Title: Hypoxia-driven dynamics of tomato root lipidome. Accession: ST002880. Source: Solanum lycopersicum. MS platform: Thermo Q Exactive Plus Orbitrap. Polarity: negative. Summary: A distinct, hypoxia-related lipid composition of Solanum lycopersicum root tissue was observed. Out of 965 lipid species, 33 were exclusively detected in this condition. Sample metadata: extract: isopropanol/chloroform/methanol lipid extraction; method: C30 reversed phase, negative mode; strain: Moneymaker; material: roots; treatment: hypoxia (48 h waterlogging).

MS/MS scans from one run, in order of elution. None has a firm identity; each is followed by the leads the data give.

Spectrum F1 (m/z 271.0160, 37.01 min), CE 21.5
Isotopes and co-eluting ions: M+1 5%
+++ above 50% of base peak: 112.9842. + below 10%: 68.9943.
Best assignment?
Likely inorganic or metal-containing ion. A better scan would help confirm this. (p = 0.78)

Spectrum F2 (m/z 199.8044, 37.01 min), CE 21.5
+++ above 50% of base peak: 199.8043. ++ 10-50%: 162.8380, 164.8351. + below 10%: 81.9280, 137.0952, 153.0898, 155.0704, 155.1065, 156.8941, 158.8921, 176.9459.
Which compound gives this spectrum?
Likely inorganic or metal-containing ion. (p = 0.80)

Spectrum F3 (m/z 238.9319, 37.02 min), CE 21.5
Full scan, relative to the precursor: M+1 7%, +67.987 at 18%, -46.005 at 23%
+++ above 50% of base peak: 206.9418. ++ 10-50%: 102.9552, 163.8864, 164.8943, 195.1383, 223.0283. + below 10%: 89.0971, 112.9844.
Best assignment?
Likely inorganic or metal-containing ion. (p = 0.80)

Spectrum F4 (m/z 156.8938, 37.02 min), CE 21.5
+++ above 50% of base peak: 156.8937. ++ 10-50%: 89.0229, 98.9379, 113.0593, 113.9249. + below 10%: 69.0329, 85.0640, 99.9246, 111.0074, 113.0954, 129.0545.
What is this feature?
Likely inorganic or metal-containing ion. (p = 0.80) The spectrum may be mixed.

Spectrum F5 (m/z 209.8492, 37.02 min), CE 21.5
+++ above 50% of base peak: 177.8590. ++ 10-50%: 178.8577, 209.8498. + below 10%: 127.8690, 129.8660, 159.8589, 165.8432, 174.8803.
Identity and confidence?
Likely inorganic or metal-containing ion. (p = 0.80)

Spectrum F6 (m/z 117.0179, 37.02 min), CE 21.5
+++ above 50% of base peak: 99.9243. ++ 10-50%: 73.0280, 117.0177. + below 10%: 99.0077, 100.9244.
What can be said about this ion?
Likely inorganic or metal-containing ion. (p = 0.80) The spectrum may be mixed.

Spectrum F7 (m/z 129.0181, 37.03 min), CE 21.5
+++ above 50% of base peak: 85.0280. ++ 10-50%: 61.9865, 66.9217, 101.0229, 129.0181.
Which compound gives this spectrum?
Likely inorganic or metal-containing ion. A better scan would help confirm this. (p = 0.78) The spectrum may be mixed.

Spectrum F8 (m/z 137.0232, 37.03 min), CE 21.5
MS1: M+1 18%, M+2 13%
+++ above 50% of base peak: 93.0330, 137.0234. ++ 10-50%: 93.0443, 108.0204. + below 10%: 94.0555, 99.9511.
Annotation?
Losses from the precursor: CO2 to 93.0330. Formula: undetermined. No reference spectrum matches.
